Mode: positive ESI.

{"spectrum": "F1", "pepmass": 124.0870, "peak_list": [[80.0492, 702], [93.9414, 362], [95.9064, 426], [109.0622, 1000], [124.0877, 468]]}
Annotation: Tentative composition C6H10N3+. This scan alone may not settle the call. RT 703 s. CE 15.

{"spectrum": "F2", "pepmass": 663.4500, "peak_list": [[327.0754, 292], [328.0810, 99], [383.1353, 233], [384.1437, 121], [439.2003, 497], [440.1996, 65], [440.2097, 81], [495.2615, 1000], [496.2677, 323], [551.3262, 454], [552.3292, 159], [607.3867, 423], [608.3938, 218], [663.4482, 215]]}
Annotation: The ion is C42H64O4P+. This scan alone may not settle the call. RT 696 s. CE 15.

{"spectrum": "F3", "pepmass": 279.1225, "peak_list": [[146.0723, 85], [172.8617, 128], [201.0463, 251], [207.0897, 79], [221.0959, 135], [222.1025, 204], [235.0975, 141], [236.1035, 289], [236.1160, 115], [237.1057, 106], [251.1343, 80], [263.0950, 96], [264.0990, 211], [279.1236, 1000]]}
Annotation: Unknown. RT 490 s. CE 15.

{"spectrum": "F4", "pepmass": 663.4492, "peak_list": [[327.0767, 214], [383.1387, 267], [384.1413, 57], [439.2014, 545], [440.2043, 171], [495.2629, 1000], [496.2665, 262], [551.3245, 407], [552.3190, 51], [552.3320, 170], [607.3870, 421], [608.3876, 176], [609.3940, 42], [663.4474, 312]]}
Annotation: The ion is C42H64O4P+. This scan alone may not settle the call. RT 712 s. CE 15.

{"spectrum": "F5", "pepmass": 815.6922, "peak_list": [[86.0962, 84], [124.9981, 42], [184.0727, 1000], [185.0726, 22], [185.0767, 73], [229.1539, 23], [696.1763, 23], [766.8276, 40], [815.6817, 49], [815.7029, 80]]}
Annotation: Likely the lipid SM 42:2;O2 (C47H93N2O6P, [M+H]+). What was isolated is the M+2 isotope of that ion. Confidence 0.81. RT 516 s. CE 15.

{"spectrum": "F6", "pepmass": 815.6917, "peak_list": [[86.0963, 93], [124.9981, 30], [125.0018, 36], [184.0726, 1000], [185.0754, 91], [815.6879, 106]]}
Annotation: Lipid SM 42:2;O2 (C47H93N2O6P, [M+H]+); chains and positions are not fixed. What was isolated is the M+2 isotope of that ion. Confidence 0.91. RT 575 s. CE 15.

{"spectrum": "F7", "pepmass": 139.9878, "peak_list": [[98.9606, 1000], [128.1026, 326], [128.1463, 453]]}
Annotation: Reads as inorganic or metal-containing ion. This scan alone may not settle the call. Confidence 0.77. RT 428 s. CE 15.

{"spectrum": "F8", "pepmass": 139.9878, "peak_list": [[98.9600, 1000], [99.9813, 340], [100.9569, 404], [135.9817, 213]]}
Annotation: Reads as inorganic or metal-containing ion. This scan alone may not settle the call. Confidence 0.77. RT 437 s. CE 15.

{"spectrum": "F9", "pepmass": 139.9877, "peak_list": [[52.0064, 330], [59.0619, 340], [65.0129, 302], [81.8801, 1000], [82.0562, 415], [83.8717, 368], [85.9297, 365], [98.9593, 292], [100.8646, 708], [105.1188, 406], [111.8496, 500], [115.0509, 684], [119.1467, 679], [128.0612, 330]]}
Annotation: Not annotated. RT 468 s. CE 15.

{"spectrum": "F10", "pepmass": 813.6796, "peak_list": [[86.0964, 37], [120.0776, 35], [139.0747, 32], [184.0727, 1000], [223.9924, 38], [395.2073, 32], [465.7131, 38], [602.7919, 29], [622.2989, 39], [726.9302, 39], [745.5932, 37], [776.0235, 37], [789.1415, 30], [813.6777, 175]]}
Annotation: Likely the lipid SM 42:2;O2 (C47H93N2O6P, [M+H]+). Confidence 0.75. The spectrum may be mixed. RT 408 s. CE 15.
Fragment ions: 813.6777 precursor; 184.0727 C5H15NO4P+

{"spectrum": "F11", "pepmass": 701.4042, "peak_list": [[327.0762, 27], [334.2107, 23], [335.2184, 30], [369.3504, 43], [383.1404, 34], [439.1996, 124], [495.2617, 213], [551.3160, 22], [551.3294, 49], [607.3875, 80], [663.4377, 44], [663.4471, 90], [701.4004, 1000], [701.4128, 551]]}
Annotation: [M+K]+ of C42H63O4P; best candidate, uncertain: Tris(2,4-di-tert-butylphenyl)phosphate, CC(C)(C)c1ccc(OP(=O)(Oc2ccc(C(C)(C)C)cc2C(C)(C)C)Oc2ccc(C(C)(C)C)cc2C(C)(C)C)c(C(C)(C)C)c1. Another ion of the same compound would help confirm this. Confidence 0.70. RT 701 s. CE 15.
Fragment ions: 701.4128 precursor; 369.3504 C27H45+; 327.0762 C18H16O4P+

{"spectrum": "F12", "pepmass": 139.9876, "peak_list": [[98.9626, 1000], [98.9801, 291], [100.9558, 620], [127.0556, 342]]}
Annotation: Reads as inorganic or metal-containing ion. This scan alone may not settle the call. Confidence 0.78. RT 478 s. CE 15.

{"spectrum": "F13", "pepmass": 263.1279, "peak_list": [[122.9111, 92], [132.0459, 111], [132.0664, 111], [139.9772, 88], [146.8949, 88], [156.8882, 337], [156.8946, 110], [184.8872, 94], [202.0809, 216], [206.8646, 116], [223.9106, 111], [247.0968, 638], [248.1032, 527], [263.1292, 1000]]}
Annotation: Unknown. RT 465 s. CE 15.

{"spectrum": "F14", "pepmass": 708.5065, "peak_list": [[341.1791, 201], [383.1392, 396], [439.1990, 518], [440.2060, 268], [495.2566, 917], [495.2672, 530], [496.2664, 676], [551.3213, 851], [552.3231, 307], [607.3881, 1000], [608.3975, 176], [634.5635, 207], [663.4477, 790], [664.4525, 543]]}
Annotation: No confident match or formula. The spectrum may be mixed. RT 689 s. CE 15.

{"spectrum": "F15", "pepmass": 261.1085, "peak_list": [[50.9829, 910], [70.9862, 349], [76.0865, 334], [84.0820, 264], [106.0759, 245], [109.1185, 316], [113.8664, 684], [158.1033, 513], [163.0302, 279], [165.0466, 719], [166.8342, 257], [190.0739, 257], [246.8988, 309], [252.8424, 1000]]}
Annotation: No confident match or formula. RT 435 s. CE 15.

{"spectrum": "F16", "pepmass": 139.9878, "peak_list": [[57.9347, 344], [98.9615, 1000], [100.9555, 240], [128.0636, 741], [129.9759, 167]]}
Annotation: Reads as inorganic or metal-containing ion. This scan alone may not settle the call. Confidence 0.78. RT 499 s. CE 15.

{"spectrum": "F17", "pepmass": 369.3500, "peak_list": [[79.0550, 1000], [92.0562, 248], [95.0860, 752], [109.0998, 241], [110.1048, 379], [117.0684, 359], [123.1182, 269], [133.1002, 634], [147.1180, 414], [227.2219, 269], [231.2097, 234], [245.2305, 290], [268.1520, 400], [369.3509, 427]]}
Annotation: Tentative composition C27H45+. This scan alone may not settle the call. RT 699 s. CE 15.

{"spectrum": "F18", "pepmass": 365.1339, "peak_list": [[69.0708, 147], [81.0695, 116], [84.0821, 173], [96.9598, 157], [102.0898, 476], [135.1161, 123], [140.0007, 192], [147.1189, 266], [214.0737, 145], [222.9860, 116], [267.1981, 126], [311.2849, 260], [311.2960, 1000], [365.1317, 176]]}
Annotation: No annotation. RT 527 s. CE 15.

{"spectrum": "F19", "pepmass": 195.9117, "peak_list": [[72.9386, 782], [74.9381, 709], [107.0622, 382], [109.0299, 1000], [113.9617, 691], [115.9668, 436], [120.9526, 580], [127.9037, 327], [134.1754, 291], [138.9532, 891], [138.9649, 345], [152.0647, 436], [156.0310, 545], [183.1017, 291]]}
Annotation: Reads as inorganic or metal-containing ion. This scan alone may not settle the call. Confidence 0.78. RT 351 s. CE 15.

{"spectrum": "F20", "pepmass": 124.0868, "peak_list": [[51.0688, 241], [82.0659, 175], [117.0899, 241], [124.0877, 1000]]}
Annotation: Tentative composition C6H10N3+. RT 615 s. CE 15.

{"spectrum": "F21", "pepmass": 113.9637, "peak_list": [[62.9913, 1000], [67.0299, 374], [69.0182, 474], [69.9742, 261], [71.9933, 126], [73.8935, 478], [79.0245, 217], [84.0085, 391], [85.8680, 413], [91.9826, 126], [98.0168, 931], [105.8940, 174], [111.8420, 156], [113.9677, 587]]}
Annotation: Mass differences fit CO2 to 69.9742. RT 423 s. CE 15.

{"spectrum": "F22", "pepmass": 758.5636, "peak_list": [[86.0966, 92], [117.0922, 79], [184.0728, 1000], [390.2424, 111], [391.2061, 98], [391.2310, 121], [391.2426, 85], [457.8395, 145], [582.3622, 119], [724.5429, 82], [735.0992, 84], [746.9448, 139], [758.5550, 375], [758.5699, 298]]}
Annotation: Tentative composition C42H81NO8P+. Confidence 0.58. The spectrum may be mixed. RT 656 s. CE 15.
Fragment ions: 758.5699 precursor; 184.0728 C5H15NO4P+; 117.0922 C6H13O2+; 86.0966 C5H12N+

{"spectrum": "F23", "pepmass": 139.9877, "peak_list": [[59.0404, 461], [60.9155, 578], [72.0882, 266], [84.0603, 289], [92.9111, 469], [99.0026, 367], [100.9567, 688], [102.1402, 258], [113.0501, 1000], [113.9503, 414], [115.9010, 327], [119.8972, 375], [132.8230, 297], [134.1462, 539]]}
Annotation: Reads as inorganic or metal-containing ion. This scan alone may not settle the call. Confidence 0.74. RT 443 s. CE 15.

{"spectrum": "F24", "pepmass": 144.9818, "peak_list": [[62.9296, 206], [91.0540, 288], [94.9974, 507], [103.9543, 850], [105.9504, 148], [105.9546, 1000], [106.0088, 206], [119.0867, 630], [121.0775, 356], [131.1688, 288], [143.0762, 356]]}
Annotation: Unassigned. RT 686 s. CE 15.

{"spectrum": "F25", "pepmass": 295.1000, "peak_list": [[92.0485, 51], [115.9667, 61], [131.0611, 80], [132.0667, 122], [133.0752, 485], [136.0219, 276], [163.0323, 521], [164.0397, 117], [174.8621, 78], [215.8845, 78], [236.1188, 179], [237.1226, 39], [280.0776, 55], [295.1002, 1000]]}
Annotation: Tentative composition C16H15N4S+. Confidence 0.69. RT 510 s. CE 15.
Fragment ions: 295.1002 precursor; 280.0776 C15H12N4S+•; 236.1188 C15H14N3+ (loss of CHNS); 164.0397 C8H8N2S+•; 163.0323 C8H7N2S+; 136.0219 C7H6NS+; 133.0752 C8H9N2+; 131.0611 C8H7N2+; 92.0485 C6H6N+

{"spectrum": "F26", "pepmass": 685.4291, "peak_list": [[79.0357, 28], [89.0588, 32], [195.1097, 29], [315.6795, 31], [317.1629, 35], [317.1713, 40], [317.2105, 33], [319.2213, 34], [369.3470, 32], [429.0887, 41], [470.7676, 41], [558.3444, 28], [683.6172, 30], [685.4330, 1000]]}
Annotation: Tentative composition C42H63NaO4P+. Another ion of the same compound would help confirm this. The spectrum may be mixed. RT 694 s. CE 15.

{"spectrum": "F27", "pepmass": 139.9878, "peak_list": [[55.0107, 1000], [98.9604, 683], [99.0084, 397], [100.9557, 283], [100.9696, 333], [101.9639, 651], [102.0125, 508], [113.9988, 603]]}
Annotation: Reads as inorganic or metal-containing ion. This scan alone may not settle the call. Confidence 0.67. RT 420 s. CE 15.

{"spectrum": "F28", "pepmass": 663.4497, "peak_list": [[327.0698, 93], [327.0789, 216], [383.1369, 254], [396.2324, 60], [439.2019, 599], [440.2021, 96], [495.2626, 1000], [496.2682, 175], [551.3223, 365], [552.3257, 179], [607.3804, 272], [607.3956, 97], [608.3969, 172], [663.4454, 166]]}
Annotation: [M+H]+ of C42H63O4P, probably Tris(2,4-di-tert-butylphenyl)phosphate, CC(C)(C)c1ccc(OP(=O)(Oc2ccc(C(C)(C)C)cc2C(C)(C)C)Oc2ccc(C(C)(C)C)cc2C(C)(C)C)c(C(C)(C)C)c1. RT 691 s. CE 15.

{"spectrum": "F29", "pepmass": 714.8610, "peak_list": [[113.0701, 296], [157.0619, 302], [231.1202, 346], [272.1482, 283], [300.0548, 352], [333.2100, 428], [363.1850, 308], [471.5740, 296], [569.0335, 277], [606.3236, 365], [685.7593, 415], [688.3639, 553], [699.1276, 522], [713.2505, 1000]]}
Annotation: Reads as multiply charged ion. Another ion of the same compound would help confirm this. Confidence 0.90. The spectrum may be mixed. RT 351 s. CE 15.

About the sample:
Instrument: Waters SYNAPT G2-S
